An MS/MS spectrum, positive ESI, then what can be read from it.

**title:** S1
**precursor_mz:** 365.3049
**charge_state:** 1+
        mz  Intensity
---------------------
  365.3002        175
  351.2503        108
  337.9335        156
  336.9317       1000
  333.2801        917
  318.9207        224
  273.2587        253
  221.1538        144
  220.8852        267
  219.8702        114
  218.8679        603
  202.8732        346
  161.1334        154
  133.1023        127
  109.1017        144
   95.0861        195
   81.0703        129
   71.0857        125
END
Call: C23H41O3+; most likely C23H40O3 as [M+H]+. No structure assigned. Retention time: 974 s. Energy setting: 32.

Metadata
MS platform: Thermo Q Exactive HF-X Orbitrap
Preparation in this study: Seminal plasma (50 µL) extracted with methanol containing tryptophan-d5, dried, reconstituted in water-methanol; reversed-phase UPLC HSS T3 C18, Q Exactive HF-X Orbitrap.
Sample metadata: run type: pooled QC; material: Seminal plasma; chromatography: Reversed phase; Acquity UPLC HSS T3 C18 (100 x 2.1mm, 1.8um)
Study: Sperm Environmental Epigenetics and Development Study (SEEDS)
